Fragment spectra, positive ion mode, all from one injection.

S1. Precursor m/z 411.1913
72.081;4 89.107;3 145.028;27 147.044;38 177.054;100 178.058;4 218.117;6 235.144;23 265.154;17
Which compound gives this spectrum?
Likely COc1cc(C=CC(=O)NCCCCNC(=O)C=Cc2ccc(O)cc2)ccc1O (C23H26N2O5, [M+H]+). Observed at 3.7 min.
Possible structures for C23H26N2O5 [M+H]+ (probability): COc1cc(C=CC(=O)NCCCCNC(=O)C=Cc2ccc(O)cc2)ccc1O 0.73; Coumaroyl feruloylputrescine, COc1cc(C=CC(=O)N(CCCCN)C(=O)C=Cc2ccc(O)cc2)ccc1O 0.04; none of these 0.23
Fragment ions: 72.081 = C4H10N+; 145.028 = C9H5O2+; 147.044 = C9H7O2+ coumaroyl acylium; 177.054 = C10H9O3+ feruloyl acylium; 218.117 = C13H16NO2+ from *CCCCNC(=O)C=Cc1ccc(O)cc1; 235.144 = C13H19N2O2+ from *NCCCCNC(=O)C=Cc1ccc(O)cc1; 265.154 = C14H21N2O3+ (loss of C9H6O2)

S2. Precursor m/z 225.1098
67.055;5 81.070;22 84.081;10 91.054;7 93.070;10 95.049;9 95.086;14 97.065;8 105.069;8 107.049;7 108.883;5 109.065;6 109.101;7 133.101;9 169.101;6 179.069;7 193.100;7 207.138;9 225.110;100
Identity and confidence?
Precursor loses C2H6O to 179.069. Small ions: 133.101 C10H13+, 109.101 C8H13+, 105.069 C8H9+, 97.065 C6H9O+, 95.086 C7H11+, 91.054 C7H7+, 84.081 C5H10N+, 81.070 C6H9+, 67.055 C5H7+. Possible markers: 91.054 (benzyl or tropylium), 84.081 (lysine or pipecolate immonium). Observed at 3.7 min.

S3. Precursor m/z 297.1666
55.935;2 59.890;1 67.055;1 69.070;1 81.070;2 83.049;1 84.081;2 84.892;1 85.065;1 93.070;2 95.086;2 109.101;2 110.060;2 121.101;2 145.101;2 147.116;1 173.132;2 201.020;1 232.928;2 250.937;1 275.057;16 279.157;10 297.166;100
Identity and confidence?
Precursor loses H2O to 279.157. Small ions: 173.132 C13H17+, 147.116 C11H15+, 145.101 C11H13+, 121.101 C9H13+, 110.060 C6H8NO+, 109.101 C8H13+, 95.086 C7H11+, 93.070 C7H9+, 85.065 C5H9O+, 84.081 C5H10N+, 83.049 C5H7O+, 81.070 C6H9+, 69.070 C5H9+, 67.055 C5H7+. Observed at 3.7 min.

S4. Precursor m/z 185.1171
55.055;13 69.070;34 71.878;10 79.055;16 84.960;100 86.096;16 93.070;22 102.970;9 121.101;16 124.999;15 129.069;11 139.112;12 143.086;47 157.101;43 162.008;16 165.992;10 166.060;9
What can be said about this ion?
Precursor loses CH2O2 to 139.112, CH2O2 + H2O to 121.101. Small ions: 139.112 C9H15O+, 121.101 C9H13+, 93.070 C7H9+, 79.055 C6H7+, 69.070 C5H9+, 55.055 C4H7+. Observed at 3.7 min.

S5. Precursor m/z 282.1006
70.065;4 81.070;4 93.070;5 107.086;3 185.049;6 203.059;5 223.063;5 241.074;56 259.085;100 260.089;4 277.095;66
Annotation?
Likely metal adduct ion. Observed at 3.7 min.

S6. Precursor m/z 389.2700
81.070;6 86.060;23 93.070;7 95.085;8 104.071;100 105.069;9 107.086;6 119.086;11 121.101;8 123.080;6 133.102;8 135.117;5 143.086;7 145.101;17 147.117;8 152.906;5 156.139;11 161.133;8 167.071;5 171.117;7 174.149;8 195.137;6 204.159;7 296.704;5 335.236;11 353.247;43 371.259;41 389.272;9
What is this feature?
Ion formula probably C24H37O4+. Observed at 3.8 min.

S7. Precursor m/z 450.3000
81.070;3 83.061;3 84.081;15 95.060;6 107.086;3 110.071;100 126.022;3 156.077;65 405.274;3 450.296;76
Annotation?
Small ions: 156.077 C6H10N3O2+, 110.071 C5H8N3+, 95.060 C5H7N2+, 84.081 C5H10N+. Possible markers: 110.071 (histidine immonium). Observed at 3.8 min.

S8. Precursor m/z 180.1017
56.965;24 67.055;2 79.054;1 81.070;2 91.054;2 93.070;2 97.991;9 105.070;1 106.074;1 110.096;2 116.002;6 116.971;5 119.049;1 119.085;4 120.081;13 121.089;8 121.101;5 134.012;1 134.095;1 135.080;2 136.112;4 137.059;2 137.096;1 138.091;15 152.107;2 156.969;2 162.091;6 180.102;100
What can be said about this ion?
Ion formula C10H14NO2+; adduct and structure open. Observed at 3.8 min.
Fragment ions: 67.055 = C5H7+ (loss of C5H7NO2); 79.054 = C6H7+ (loss of C4H7NO2); 81.070 = C6H9+ (loss of C4H5NO2); 91.054 = C7H7+ (loss of C3H7NO2); 93.070 = C7H9+ (loss of C3H5NO2); 105.070 = C8H9+ (loss of C2H5NO2); 110.096 = C7H12N+ (loss of C3H2O2); 119.049 = C8H7O+ (loss of C2H7NO); 119.085 = C9H11+ (loss of CH3NO2); 120.081 = C8H10N+ (loss of C2H4O2); 121.089 = C8H11N+•; 121.101 = C9H13+ (loss of CHNO2); 134.095 = C9H12N+ (loss of CH2O2); 135.080 = C9H11O+ (loss of CH3NO); 136.112 = C9H14N+ (loss of CO2); 137.059 = C8H9O2+ (loss of C2H5N); 137.096 = C9H13O+ (loss of HNCO); 138.091 = C8H12NO+ (loss of C2H2O); 152.107 = C9H14NO+ (loss of CO); 162.091 = C10H12NO+ (loss of H2O); 180.102 = C10H14NO2+ precursor

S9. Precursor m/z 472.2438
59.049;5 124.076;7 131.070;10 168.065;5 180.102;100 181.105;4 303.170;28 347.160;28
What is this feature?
Ion formula probably C25H34N3O6+. Another ion of the same compound would help confirm this. Observed at 3.8 min.
Fragment ions: 59.049 = C3H7O+; 124.076 = C7H10NO+; 131.070 = C6H11O3+; 168.065 = C8H10NO3+; 180.102 = C10H14NO2+; 303.170 = C17H23N2O3+ (loss of C8H11NO3); 347.160 = C18H23N2O5+ (loss of C7H11NO)

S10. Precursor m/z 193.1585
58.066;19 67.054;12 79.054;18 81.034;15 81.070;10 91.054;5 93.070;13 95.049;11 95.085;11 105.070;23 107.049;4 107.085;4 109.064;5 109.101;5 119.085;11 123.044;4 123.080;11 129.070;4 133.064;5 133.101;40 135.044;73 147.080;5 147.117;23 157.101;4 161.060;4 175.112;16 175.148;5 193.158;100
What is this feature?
Ion formula C13H21O+; adduct and structure open. Observed at 3.8 min.
Fragment ions: 67.054 = C5H7+ (loss of C8H14O); 79.054 = C6H7+ (loss of C7H14O); 81.034 = C5H5O+ (loss of C8H16); 81.070 = C6H9+ (loss of C7H12O); 91.054 = C7H7+ (loss of C6H14O); 93.070 = C7H9+ (loss of C6H12O); 95.049 = C6H7O+ (loss of C7H14); 95.085 = C7H11+ (loss of C6H10O); 105.070 = C8H9+ (loss of C5H12O); 107.049 = C7H7O+ (loss of C6H14); 107.085 = C8H11+ (loss of C5H10O); 109.064 = C7H9O+ (loss of C6H12); 109.101 = C8H13+ (loss of C5H8O); 119.085 = C9H11+ (loss of C4H10O); 123.080 = C8H11O+ (loss of C5H10); 133.101 = C10H13+ (loss of C3H8O); 147.117 = C11H15+ (loss of C2H6O); 175.148 = C13H19+ (loss of H2O); 193.158 = C13H21O+ precursor

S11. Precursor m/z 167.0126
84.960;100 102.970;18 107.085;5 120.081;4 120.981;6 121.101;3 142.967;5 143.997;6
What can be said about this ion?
Likely inorganic or metal-containing ion. Observed at 3.8 min.

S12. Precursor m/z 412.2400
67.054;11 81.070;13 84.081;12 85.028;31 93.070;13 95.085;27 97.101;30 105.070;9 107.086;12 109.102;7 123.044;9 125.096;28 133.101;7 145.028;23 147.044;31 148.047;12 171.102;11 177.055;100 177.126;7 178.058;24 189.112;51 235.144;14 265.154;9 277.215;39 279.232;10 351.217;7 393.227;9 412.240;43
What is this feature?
Small ions: 171.102 C9H15O3+, 133.101 C10H13+, 125.096 C8H13O+, 123.044 C7H7O2+, 109.102 C8H13+, 107.086 C8H11+, 105.070 C8H9+, 97.101 C7H13+, 95.085 C7H11+, 93.070 C7H9+, 85.028 C4H5O2+, 84.081 C5H10N+, 81.070 C6H9+, 67.054 C5H7+. Observed at 3.8 min.

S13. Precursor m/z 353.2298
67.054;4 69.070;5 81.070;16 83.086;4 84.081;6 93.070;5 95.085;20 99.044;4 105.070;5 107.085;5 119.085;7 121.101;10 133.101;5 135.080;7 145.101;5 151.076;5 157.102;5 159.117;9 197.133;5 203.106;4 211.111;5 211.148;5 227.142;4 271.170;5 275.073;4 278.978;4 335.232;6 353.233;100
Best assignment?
Small ions: 159.117 C12H15+, 151.076 C9H11O2+, 145.101 C11H13+, 135.080 C9H11O+, 133.101 C10H13+, 121.101 C9H13+, 119.085 C9H11+, 107.085 C8H11+, 105.070 C8H9+, 99.044 C5H7O2+, 95.085 C7H11+, 93.070 C7H9+, 84.081 C5H10N+, 83.086 C6H11+, 81.070 C6H9+, 69.070 C5H9+, 67.054 C5H7+. Possible markers: 84.081 (lysine or pipecolate immonium). Observed at 3.8 min.

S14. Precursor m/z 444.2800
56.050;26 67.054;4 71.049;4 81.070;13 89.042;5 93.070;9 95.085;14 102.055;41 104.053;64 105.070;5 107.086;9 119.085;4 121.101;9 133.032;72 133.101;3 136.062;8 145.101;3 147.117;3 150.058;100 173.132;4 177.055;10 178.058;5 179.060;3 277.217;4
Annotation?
Small ions: 136.062 C5H6N5+, 121.101 C9H13+, 107.086 C8H11+, 102.055 C4H8NO2+, 95.085 C7H11+, 93.070 C7H9+, 81.070 C6H9+, 56.050 C3H6N+. Observed at 3.8 min.

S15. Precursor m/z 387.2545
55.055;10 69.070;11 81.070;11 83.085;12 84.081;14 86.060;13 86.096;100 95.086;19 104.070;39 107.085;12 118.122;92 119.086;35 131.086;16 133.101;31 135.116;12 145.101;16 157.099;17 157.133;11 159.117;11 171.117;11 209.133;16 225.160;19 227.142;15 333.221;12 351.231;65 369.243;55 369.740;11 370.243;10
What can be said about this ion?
Precursor loses H2O to 369.243. Small ions: 171.117 C13H15+, 159.117 C12H15+, 145.101 C11H13+, 135.116 C10H15+, 133.101 C10H13+, 131.086 C10H11+, 119.086 C9H11+, 118.122 C6H16NO+, 107.085 C8H11+, 104.070 C4H10NO2+, 95.086 C7H11+, 86.096 C5H12N+, 86.060 C4H8NO+, 84.081 C5H10N+, 83.085 C6H11+, 81.070 C6H9+, 69.070 C5H9+, 55.055 C4H7+. Possible markers: 86.096 (leucine or isoleucine immonium). Observed at 3.8 min.

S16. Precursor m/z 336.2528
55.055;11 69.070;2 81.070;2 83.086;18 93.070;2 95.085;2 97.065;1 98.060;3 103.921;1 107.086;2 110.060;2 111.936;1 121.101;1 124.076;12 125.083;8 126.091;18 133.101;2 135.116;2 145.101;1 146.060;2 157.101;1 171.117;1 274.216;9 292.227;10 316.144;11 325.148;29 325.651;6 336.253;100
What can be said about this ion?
Ion C20H34NO3+, likely [M+H]+ of C20H33NO3; structure open. Observed at 3.8 min.
Fragment ions: 55.055 = C4H7+; 69.070 = C5H9+; 81.070 = C6H9+; 83.086 = C6H11+; 93.070 = C7H9+; 95.085 = C7H11+; 97.065 = C6H9O+; 98.060 = C5H8NO+; 107.086 = C8H11+; 110.060 = C6H8NO+; 121.101 = C9H13+; 124.076 = C7H10NO+; 126.091 = C7H12NO+; 133.101 = C10H13+; 135.116 = C10H15+; 145.101 = C11H13+ (loss of C9H21NO3); 146.060 = C9H8NO+ (loss of C11H26O2); 157.101 = C12H13+ (loss of C8H21NO3); 171.117 = C13H15+ (loss of C7H19NO3); 274.216 = C18H28NO+ (loss of C2H6O2); 292.227 = C18H30NO2+ (loss of C2H4O); 336.253 = C20H34NO3+ precursor

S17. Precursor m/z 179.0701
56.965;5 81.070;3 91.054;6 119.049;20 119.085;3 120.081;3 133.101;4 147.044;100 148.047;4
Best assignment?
[M+H]+ of C10H10O3; best candidate, uncertain: Methyl 4-hydroxycinnamate, COC(=O)C=Cc1ccc(O)cc1. Observed at 3.9 min.
Possible structures for C10H10O3 [M+H]+ (probability): Methyl 4-hydroxycinnamate, COC(=O)C=Cc1ccc(O)cc1 0.65; methyl (2E)-3-(3-hydroxyphenyl)acrylate, COC(=O)C=Cc1cccc(O)c1 0.04; none of these 0.31
Fragment ions: 91.054 = C7H7+ (loss of C3H4O3); 119.049 = C8H7O+ (loss of C2H4O2); 147.044 = C9H7O2+ (loss of CH4O)

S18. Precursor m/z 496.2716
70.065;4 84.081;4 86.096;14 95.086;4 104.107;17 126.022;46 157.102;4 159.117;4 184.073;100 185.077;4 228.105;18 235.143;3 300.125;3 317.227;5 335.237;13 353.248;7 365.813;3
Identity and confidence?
Small ions: 104.107 C5H14NO+, 86.096 C5H12N+. Possible markers: 104.107 (choline). Observed at 3.9 min.

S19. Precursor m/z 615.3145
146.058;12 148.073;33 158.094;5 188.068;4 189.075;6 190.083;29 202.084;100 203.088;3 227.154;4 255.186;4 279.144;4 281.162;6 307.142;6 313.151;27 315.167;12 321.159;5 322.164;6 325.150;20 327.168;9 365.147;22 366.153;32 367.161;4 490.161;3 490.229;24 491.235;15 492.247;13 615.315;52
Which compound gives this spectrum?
[M+Na]+ of C33H44N4O6; best candidate, uncertain: Urobilinogen, CCC1=C(C)C(Cc2[nH]c(Cc3[nH]c(CC4NC(=O)C(C)=C4CC)c(C)c3CCC(=O)O)c(CCC(=O)O)c2C)NC1=O. Observed at 3.9 min.
Possible structures for C33H44N4O6 [M+Na]+ (probability): Urobilinogen, CCC1=C(C)C(Cc2[nH]c(Cc3[nH]c(CC4NC(=O)C(C)=C4CC)c(C)c3CCC(=O)O)c(CCC(=O)O)c2C)NC1=O 0.64; CCC1=C(C)C(Cc2[nH]c(Cc3[nH]c(CC4NC(=O)C(CC)=C4C)c(C)c3CCC(=O)O)c(CCC(=O)O)c2C)NC1=O 0.04; none of these 0.32
Fragment ions: 146.058 = C7H9NNaO+; 148.073 = C7H11NNaO+; 158.094 = C9H13NNa+; 190.083 = C9H13NNaO2+; 202.084 = C10H13NNaO2+; 227.154 = C15H19N2+; 255.186 = C17H23N2+; 281.162 = C16H22N2NaO+; 307.142 = C17H20N2NaO2+; 321.159 = C20H21N2O2+; 325.150 = C14H21N4O5+; 327.168 = C17H24N2NaO3+; 365.147 = C19H22N2NaO4+; 367.161 = C16H23N4O6+; 490.229 = C26H33N3NaO5+ (loss of C7H11NO); 492.247 = C26H35N3NaO5+ (loss of C7H9NO); 615.315 = C33H44N4NaO6+ precursor

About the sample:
Source: Mus musculus
Instrument: Q Exactive
Study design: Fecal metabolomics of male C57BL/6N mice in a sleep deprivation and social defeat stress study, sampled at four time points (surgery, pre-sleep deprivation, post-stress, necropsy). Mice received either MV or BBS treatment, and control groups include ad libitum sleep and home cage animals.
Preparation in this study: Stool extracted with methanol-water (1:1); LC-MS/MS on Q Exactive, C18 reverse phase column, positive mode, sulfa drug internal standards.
Latitude and longitude as deposited: 42.06 N, 87.67 W
Sleep: ad libitum
Strain: C57BL/6N
Time: surgery
Method: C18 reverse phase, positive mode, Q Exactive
Extract: methanol-water (1:1)
Material: stool
Treatment: MV
Title: ONR Primary - Stool
Keywords: sleep, GNPS, ONR, Stool, Metabolomics
Accession: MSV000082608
